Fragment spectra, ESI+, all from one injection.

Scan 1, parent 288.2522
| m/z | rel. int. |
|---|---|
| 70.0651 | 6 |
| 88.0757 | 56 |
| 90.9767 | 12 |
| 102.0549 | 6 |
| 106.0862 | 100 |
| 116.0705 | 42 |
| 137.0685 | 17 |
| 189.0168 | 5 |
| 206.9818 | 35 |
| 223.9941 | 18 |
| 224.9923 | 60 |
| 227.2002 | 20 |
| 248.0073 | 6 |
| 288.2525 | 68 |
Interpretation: [M+H]+ of C16H33NO3; a weak lead is Lauryl diethanolamide, CCCCCCCCCCCC(=O)N(CCO)CCO or something close to it. Estimated probability 0.52. It comes off at 6.3 min.
Ranked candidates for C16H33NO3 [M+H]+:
  Lauryl diethanolamide, CCCCCCCCCCCC(=O)N(CCO)CCO, p=0.52
  not listed, p=0.48
Fragment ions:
  m/z 70.0651 C4H8N+
  m/z 88.0757 C4H10NO+
  m/z 102.0549 C4H8NO2+
  m/z 106.0862 C4H12NO2+
  m/z 116.0705 C5H10NO2+
  m/z 227.2002 C14H27O2+
  m/z 288.2525 C16H34NO3+ (precursor)

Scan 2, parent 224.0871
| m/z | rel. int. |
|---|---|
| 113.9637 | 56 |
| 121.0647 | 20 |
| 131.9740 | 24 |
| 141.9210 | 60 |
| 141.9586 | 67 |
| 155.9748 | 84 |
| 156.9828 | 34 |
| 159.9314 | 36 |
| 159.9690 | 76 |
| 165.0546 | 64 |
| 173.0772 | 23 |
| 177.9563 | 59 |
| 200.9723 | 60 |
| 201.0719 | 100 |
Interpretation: Low-mass fragments fit 121.0647 C8H9O+. It comes off at 6.4 min.

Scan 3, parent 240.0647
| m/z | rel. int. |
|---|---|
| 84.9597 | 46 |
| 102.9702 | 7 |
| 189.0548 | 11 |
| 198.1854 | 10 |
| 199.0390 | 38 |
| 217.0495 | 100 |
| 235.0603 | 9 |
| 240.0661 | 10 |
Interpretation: Likely calcium adduct ion: CaC8H14N3O3+. Estimated probability 0.84. It comes off at 6.4 min.

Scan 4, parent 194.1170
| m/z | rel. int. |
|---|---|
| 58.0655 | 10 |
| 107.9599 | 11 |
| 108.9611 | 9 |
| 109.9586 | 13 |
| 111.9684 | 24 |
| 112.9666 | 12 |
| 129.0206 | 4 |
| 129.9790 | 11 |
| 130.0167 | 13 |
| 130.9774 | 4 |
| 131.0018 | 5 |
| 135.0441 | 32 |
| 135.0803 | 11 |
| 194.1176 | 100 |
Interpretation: C11H16NO2+; most likely C11H15NO2 as [M+H]+. No structure assigned. It comes off at 6.4 min.

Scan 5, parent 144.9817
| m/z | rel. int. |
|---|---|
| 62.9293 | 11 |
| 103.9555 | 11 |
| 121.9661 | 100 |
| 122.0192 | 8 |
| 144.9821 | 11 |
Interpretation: Reads as inorganic or metal-containing ion. Estimated probability 0.80. It comes off at 6.4 min.

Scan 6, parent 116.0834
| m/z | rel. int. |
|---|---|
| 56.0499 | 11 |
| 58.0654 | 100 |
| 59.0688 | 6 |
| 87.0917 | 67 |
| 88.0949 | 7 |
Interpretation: Low-mass fragments fit 58.0654 C3H8N+, 56.0499 C3H6N+. It comes off at 6.4 min.

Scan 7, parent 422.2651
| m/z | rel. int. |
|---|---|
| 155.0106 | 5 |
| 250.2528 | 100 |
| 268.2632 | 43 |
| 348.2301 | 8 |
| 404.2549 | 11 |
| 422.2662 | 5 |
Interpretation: Tentatively the lipid LPE O-15:2 (C20H40NO6P, [M+H]+). Estimated probability 0.58. It comes off at 6.4 min.
Fragment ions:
  m/z 155.0106 C3H8O5P+
  m/z 250.2528 C17H32N+
  m/z 268.2632 C17H34NO+
  m/z 348.2301 C17H35NO4P+
  m/z 404.2549 C20H39NO5P+
  m/z 422.2662 C20H41NO6P+ (precursor)

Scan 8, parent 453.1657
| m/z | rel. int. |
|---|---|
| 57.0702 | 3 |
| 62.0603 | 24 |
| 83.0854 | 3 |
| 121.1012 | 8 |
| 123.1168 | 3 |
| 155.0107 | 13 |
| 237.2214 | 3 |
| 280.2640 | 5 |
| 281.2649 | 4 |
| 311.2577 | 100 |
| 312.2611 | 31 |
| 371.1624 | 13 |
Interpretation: Low-mass fragments fit 121.1012 C9H13+, 62.0603 C2H8NO+. It comes off at 6.4 min.

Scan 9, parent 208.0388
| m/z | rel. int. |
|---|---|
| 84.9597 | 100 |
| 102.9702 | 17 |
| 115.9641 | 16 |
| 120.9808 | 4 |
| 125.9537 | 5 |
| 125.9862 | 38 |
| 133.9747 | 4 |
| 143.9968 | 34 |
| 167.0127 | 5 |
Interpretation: Likely calcium adduct ion: CaC7H10N3O2+. Estimated probability 0.80. It comes off at 6.5 min.

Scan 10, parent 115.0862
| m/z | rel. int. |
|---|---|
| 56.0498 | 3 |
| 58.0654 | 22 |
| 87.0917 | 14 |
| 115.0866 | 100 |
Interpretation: C5H11N2O+; most likely C5H10N2O as [M+H]+. No structure assigned. Estimated probability 0.90. It comes off at 6.5 min.
Ranked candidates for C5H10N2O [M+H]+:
  1,3-Dimethyl-2-imidazolidinone, CN1CCN(C)C1=O, p=0.34
  1-methylpiperazin-2-one, CN1CCNCC1=O, p=0.07
  not listed, p=0.59
Fragment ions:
  m/z 56.0498 C3H6N+
  m/z 58.0654 C3H8N+
  m/z 87.0917 C4H11N2+
  m/z 115.0866 C5H11N2O+ (precursor)

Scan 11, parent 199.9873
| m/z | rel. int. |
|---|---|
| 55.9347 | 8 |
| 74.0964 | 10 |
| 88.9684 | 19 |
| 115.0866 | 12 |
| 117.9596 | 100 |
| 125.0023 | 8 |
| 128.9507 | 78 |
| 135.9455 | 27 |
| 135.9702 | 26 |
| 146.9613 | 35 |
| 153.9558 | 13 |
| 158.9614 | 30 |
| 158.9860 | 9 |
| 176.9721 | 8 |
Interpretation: Reads as inorganic or metal-containing ion. Estimated probability 0.80. It comes off at 6.5 min.

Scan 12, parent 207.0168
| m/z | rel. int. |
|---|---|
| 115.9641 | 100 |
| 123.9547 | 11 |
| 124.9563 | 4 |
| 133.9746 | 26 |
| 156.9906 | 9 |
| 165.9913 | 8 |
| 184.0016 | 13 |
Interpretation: Reads as inorganic or metal-containing ion. Estimated probability 0.80. It comes off at 6.5 min.

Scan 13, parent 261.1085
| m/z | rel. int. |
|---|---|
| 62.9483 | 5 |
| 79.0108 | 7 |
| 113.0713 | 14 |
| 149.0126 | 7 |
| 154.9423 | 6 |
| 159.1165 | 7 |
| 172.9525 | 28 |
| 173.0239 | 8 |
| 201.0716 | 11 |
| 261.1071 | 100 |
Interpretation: Low-mass fragments fit 159.1165 C12H15+, 113.0713 C5H9N2O+. It comes off at 6.5 min.

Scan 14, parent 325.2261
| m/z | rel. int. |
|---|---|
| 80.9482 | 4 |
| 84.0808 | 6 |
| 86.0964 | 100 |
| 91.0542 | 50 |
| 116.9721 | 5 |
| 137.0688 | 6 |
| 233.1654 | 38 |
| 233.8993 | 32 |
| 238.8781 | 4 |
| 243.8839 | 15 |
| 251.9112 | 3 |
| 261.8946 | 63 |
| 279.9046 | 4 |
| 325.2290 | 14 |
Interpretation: Likely Denatonium, CC[N+](CC)(CC(=O)Nc1c(C)cccc1C)Cc1ccccc1 (C21H29N2O, [M]+). Estimated probability 0.89. It comes off at 6.5 min.
Ranked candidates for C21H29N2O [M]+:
  Denatonium, CC[N+](CC)(CC(=O)Nc1c(C)cccc1C)Cc1ccccc1, p=0.89
  not listed, p=0.11
Fragment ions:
  m/z 84.0808 C5H10N+
  m/z 86.0964 C5H12N+
  m/z 91.0542 C7H7+ benzyl/tropylium
  m/z 233.1654 C14H21N2O+
  m/z 325.2290 C21H29N2O+ (precursor)

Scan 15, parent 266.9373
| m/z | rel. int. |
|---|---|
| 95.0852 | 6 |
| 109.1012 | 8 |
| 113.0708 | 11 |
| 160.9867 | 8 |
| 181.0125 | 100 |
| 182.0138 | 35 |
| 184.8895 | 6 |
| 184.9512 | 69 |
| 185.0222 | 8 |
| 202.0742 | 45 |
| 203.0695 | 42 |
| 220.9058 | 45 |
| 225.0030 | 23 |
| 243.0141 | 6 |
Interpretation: Reads as inorganic or metal-containing ion. This scan alone may not settle the call. Estimated probability 0.78. It comes off at 6.5 min.

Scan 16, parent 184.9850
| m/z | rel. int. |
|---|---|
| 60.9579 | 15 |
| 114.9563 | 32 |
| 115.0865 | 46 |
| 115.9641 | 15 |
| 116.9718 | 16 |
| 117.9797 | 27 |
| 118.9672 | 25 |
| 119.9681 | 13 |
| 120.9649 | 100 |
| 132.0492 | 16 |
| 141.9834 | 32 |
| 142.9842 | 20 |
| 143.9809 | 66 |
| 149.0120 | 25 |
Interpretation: Reads as inorganic or metal-containing ion. Estimated probability 0.80. It comes off at 6.5 min.

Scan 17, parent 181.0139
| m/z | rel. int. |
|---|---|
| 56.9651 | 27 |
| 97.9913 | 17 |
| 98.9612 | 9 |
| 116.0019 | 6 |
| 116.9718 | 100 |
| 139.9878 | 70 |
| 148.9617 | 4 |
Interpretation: Reads as inorganic or metal-containing ion. Estimated probability 0.80. It comes off at 6.5 min.

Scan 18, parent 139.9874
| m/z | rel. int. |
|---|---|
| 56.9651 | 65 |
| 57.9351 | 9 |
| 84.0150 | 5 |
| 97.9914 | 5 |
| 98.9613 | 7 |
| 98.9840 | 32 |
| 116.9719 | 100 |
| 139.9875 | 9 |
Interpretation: Reads as inorganic or metal-containing ion. Estimated probability 0.80. It comes off at 6.6 min.

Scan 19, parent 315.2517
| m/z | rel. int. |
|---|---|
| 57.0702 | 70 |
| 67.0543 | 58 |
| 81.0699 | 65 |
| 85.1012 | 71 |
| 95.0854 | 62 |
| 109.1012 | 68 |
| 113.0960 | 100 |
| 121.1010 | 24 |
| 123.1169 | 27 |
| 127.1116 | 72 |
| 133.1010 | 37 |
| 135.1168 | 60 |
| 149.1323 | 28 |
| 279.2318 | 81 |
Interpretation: Tentatively the lipid FA 18:1;O2 (C18H34O4, [M+H]+). Estimated probability 0.67. It comes off at 6.6 min.
Fragment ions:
  m/z 57.0702 C4H9+
  m/z 67.0543 C5H7+
  m/z 81.0699 C6H9+
  m/z 85.1012 C6H13+
  m/z 95.0854 C7H11+
  m/z 109.1012 C8H13+
  m/z 113.0960 C7H13O+
  m/z 121.1010 C9H13+
  m/z 123.1169 C9H15+
  m/z 127.1116 C8H15O+
  m/z 133.1010 C10H13+
  m/z 135.1168 C10H15+
  m/z 149.1323 C11H17+
  m/z 279.2318 C18H31O2+

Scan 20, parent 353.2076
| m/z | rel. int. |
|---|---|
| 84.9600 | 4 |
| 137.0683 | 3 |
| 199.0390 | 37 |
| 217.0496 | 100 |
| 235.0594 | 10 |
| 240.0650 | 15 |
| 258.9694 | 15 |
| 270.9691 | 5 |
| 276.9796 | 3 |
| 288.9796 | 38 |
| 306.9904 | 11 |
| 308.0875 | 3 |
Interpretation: Tentative composition C18H34KO4+. Another ion of the same compound would help confirm this. Some main peaks are unassigned, so the spectrum may be mixed. It comes off at 6.6 min.

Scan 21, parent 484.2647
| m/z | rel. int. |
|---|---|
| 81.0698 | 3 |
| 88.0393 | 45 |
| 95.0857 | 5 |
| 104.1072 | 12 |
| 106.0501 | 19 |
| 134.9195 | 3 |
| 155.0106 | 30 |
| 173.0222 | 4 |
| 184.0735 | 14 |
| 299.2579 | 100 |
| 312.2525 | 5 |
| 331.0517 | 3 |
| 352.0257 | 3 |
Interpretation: Tentatively the lipid LPS 15:0 (C21H42NO9P, [M+H]+). Estimated probability 0.62. It comes off at 6.6 min.
Fragment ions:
  m/z 88.0393 C3H6NO2+
  m/z 95.0857 C7H11+
  m/z 104.1072 C5H14NO+
  m/z 106.0501 C3H8NO3+
  m/z 155.0106 C3H8O5P+
  m/z 184.0735 C5H15NO4P+
  m/z 299.2579 C18H35O3+
  m/z 312.2525 C18H34NO3+

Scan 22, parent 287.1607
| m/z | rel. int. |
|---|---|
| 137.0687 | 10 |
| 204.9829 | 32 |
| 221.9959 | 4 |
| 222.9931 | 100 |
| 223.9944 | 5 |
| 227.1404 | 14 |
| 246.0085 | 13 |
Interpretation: Tentative composition C16H24NaO3+. Another ion of the same compound would help confirm this. Some main peaks are unassigned, so the spectrum may be mixed. It comes off at 6.6 min.

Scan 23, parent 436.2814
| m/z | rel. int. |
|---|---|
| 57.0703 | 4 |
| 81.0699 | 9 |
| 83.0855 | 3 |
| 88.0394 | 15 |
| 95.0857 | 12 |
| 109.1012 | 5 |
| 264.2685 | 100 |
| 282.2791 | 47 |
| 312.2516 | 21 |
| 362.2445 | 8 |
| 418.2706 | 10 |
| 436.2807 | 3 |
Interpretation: Tentatively the lipid LPE O-16:2 (C21H42NO6P, [M+H]+). This scan alone may not settle the call. Estimated probability 0.63. It comes off at 6.6 min.
Fragment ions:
  m/z 57.0703 C4H9+
  m/z 81.0699 C6H9+
  m/z 88.0394 C3H6NO2+
  m/z 95.0857 C7H11+
  m/z 109.1012 C8H13+
  m/z 264.2685 C18H34N+
  m/z 282.2791 C18H36NO+
  m/z 362.2445 C18H37NO4P+
  m/z 418.2706 C21H41NO5P+
  m/z 436.2807 C21H43NO6P+ (precursor)

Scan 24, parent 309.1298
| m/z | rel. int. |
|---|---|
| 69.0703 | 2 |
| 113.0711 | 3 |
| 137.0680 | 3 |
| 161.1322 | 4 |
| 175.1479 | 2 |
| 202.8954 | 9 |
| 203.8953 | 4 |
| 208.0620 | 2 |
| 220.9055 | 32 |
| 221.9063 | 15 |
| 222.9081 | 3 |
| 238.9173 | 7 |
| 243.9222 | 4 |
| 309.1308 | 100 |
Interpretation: Low-mass fragments fit 113.0711 C5H9N2O+, 69.0703 C5H9+. It comes off at 6.6 min.

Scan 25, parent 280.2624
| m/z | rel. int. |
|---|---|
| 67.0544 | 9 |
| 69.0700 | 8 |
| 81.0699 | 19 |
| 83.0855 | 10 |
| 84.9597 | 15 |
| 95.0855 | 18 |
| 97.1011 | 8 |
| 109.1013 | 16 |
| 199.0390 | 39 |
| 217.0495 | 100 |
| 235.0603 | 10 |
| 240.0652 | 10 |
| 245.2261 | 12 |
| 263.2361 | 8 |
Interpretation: Composition C18H34NO+; not identified further. Another ion of the same compound would help confirm this. Some main peaks are unassigned, so the spectrum may be mixed. It comes off at 6.6 min.

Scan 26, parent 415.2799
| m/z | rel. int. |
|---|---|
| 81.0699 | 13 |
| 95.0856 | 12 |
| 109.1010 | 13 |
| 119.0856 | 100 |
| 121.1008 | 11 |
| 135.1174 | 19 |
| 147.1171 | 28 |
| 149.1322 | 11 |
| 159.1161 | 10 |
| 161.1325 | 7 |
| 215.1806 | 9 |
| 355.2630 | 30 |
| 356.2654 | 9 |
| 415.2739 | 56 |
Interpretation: Low-mass fragments fit 161.1325 C12H17+, 149.1322 C11H17+, 147.1171 C11H15+, 121.1008 C9H13+, 119.0856 C9H11+, 109.1010 C8H13+, 95.0856 C7H11+, 81.0699 C6H9+. Tentative formulas, best first: C24H40NaO4+ (score 0.23, explains 67%). It comes off at 6.7 min.

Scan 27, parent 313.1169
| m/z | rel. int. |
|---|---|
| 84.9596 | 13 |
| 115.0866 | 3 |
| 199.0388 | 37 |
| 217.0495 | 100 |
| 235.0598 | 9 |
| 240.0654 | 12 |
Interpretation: Tentative formulas, best first: C17H17N2O4+ (score 0.72, explains 58%). Top candidate: [M+H]+ of C17H16N2O4. Under C17H17N2O4+: peaks explained: 240.0654 C14H10NO3+, 217.0495 C12H9O4+, 199.0388 C12H7O3+. It comes off at 6.7 min.

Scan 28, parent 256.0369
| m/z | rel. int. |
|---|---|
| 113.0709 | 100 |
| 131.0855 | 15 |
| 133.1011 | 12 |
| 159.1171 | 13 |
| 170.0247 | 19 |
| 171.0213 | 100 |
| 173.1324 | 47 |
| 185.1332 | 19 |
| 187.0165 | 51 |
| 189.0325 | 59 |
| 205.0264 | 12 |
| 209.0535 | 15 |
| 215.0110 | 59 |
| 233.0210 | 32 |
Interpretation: Low-mass fragments fit 113.0709 C5H9N2O+. It comes off at 6.7 min.

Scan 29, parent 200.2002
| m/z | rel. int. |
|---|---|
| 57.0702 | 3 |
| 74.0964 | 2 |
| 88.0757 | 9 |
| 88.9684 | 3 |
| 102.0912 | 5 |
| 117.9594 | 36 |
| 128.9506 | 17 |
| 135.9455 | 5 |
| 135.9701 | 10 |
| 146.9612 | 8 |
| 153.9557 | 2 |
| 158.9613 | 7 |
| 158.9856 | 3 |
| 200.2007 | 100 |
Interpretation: Composition C12H26NO+; not identified further. It comes off at 6.8 min.

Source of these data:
Organism or sample type: Mandrillus sphinx
MS platform: Q Exactive
Preparation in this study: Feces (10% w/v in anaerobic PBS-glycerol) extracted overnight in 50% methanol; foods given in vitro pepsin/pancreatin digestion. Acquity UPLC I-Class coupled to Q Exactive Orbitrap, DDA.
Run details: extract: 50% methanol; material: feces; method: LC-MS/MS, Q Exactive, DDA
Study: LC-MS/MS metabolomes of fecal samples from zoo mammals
Tags: Feces
